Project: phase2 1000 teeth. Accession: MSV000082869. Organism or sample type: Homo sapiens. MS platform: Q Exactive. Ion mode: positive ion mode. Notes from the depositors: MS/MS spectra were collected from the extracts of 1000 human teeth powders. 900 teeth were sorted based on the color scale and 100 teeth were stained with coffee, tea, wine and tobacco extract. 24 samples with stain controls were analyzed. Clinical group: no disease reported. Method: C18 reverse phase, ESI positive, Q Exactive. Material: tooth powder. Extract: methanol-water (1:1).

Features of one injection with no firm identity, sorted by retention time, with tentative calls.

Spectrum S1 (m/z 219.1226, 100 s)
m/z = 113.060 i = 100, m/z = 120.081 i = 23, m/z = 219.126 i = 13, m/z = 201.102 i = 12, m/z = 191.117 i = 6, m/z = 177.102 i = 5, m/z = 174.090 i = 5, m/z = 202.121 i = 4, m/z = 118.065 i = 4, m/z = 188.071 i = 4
By mass alone: 120.081 C8H10N+. Ranked ion formulas (unconfirmed): C10H19O5+ (35% of fragment height).

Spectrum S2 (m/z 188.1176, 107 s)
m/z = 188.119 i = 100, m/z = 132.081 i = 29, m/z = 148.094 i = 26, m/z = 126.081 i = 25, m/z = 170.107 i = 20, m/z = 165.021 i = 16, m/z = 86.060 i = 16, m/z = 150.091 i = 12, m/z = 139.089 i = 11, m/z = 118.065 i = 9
Best ion formula, uncertain: C11H14N3+.

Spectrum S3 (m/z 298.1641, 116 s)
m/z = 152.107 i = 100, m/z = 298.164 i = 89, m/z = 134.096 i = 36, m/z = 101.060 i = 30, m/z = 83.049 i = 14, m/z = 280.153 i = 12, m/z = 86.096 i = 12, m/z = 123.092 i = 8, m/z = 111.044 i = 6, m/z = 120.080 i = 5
C15H24NO5+; most likely C15H23NO5 as [M+H]+. No structure assigned. (p = 0.81).
Peak formulas, by exact mass: m/z 298.164 C15H24NO5+ precursor; m/z 280.153 C15H22NO4+ (H2O lost); m/z 152.107 C9H14NO+; m/z 134.096 C9H12N+; m/z 120.080 C8H10N+; m/z 111.044 C6H7O2+; m/z 101.060 C5H9O2+; m/z 86.096 C5H12N+; m/z 83.049 C5H7O+

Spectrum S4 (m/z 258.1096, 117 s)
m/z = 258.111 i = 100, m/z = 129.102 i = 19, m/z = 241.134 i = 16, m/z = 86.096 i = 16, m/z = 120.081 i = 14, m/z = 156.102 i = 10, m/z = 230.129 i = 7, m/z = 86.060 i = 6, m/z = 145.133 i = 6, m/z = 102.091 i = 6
The ion is C13H17NNaO3+. This ion alone may not settle the call.

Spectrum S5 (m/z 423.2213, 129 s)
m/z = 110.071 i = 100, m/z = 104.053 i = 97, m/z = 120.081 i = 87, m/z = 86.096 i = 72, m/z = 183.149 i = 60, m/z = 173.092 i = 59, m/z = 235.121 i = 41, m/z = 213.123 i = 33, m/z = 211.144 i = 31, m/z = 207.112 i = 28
C20H31N4O6+; most likely C20H30N4O6 as [M+H]+. No structure assigned. Likely class: Polypeptides. (p = 0.89).
Peak formulas, by exact mass: m/z 235.121 C13H17NO3+•; m/z 213.123 C10H17N2O3+; m/z 211.144 C11H19N2O2+; m/z 207.112 C11H15N2O2+; m/z 183.149 C10H19N2O+; m/z 173.092 C7H13N2O3+; m/z 120.081 C8H10N+; m/z 110.071 C5H8N3+; m/z 86.096 C5H12N+

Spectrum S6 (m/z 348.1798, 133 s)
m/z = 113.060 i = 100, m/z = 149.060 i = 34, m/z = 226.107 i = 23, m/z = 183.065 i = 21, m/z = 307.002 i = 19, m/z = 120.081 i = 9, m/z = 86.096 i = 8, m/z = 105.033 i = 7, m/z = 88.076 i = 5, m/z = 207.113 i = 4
Best ion formula, uncertain: C19H26NO5+. (p = 0.77).
Peak formulas, by exact mass: m/z 226.107 C11H16NO4+; m/z 183.065 C9H11O4+; m/z 149.060 C9H9O2+; m/z 120.081 C8H10N+; m/z 113.060 C6H9O2+; m/z 105.033 C7H5O+; m/z 88.076 C4H10NO+; m/z 86.096 C5H12N+

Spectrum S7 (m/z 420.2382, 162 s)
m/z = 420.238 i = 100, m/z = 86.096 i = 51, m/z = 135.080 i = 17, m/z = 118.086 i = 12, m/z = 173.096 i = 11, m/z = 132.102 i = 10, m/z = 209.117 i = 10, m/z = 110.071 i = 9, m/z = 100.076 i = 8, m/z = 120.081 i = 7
C23H34NO6+; most likely C23H33NO6 as [M+H]+. No structure assigned. (p = 0.73).
Peak formulas, by exact mass: m/z 420.238 C23H34NO6+ precursor; m/z 209.117 C12H17O3+; m/z 173.096 C12H13O+; m/z 135.080 C9H11O+; m/z 132.102 C6H14NO2+; m/z 120.081 C8H10N+; m/z 118.086 C5H12NO2+; m/z 100.076 C5H10NO+; m/z 86.096 C5H12N+
Chance of each structure for C23H33NO6 [M+H]+: CC(C)(c1ccc(OCC(O)CO)cc1)c1ccc(OCC(O)CNCCO)cc1 (in silico): 11%; not listed: 89%

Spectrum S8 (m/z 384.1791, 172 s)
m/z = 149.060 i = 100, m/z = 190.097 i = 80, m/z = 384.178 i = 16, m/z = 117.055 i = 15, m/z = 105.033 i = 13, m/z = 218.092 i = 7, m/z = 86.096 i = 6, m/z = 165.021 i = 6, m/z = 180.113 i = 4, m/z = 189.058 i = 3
Best ion formula, uncertain: C22H26NO5+. (p = 0.87).
Peak formulas, by exact mass: m/z 384.178 C22H26NO5+ precursor; m/z 149.060 C9H9O2+; m/z 117.055 C5H9O3+; m/z 105.033 C7H5O+; m/z 86.096 C5H12N+

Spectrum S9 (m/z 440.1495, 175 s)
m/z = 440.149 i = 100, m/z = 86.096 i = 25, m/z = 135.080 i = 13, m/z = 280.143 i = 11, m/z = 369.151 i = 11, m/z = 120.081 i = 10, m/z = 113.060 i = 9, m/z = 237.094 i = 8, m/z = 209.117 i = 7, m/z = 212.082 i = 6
Ranked ion formulas (unconfirmed): C15H26N3O12+ (97% of fragment height); C19H26N3O7S+ (97% of fragment height). If right, neutral C15H25N3O12, [M+H]+. If C15H26N3O12+: fragments: 369.151 C13H25N2O10+, 212.082 C12H10N3O+, 209.117 C12H17O3+, 135.080 C9H11O+, 120.081 C8H10N+, 113.060 C6H9O2+, 86.096 C5H12N+.

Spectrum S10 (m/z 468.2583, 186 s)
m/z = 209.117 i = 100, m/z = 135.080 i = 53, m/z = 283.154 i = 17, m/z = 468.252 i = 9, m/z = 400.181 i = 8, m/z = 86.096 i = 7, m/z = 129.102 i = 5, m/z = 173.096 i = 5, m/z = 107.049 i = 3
[M+NH4]+ of C24H34O8, probably CC(C)(c1ccc(OCC(O)CO)cc1)c1ccc(OCC(O)COCC(O)CO)cc1. Likely class: Benzene and substituted derivatives. (p = 0.73).
Peak formulas, by exact mass: m/z 283.154 C15H23O5+ (*C(C)(C)c1ccc(OCC(O)COCC(O)CO)cc1); m/z 209.117 C12H17O3+ (*C(C)(C)c1ccc(OCC(O)CO)cc1); m/z 173.096 C12H13O+; m/z 135.080 C9H11O+
Chance of each structure for C24H34O8 [M+NH4]+: CC(C)(c1ccc(OCC(O)CO)cc1)c1ccc(OCC(O)COCC(O)CO)cc1: 73%; not listed: 27%

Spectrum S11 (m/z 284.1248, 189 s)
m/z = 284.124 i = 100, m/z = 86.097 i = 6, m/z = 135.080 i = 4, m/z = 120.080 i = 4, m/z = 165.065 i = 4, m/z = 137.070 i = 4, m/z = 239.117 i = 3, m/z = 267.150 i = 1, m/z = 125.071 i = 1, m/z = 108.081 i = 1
C15H19NNaO3+; most likely C15H19NO3 as [M+Na]+. No structure assigned. This ion alone may not settle the call. (p = 0.81).
Peak formulas, by exact mass: m/z 284.124 C15H19NNaO3+ precursor; m/z 135.080 C9H11O+; m/z 120.080 C8H10N+; m/z 108.081 C7H10N+; m/z 86.097 C5H12N+

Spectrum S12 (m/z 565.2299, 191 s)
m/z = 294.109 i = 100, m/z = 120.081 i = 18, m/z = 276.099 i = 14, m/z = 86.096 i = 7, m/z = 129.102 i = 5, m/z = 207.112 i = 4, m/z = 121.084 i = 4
By mass alone: 120.081 C8H10N+, 86.096 C5H12N+.

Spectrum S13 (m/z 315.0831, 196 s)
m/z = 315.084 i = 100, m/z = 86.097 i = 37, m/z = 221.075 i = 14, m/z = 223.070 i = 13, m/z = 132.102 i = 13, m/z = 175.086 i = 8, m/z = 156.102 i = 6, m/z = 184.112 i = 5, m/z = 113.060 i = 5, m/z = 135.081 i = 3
By mass alone: 156.102 C8H14NO2+, 135.081 C9H11O+, 113.060 C6H9O2+, 86.097 C5H12N+.

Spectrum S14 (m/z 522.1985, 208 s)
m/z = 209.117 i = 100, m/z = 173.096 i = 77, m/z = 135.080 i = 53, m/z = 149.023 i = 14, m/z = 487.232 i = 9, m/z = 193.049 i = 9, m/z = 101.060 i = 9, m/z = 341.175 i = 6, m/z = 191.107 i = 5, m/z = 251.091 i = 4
By mass alone: 135.080 C9H11O+, 101.060 C5H9O2+. Ranked ion formulas (unconfirmed): C25H32NO11+ (95% of fragment height).

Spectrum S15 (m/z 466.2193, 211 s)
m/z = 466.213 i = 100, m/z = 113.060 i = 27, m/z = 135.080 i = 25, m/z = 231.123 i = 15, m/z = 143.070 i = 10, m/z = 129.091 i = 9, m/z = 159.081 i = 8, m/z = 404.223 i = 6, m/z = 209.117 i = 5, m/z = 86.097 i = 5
By mass alone: 143.070 C7H11O3+, 135.080 C9H11O+, 129.091 C7H13O2+, 113.060 C6H9O2+, 86.097 C5H12N+. Ranked ion formulas (unconfirmed): C27H32NO6+ (87% of fragment height).
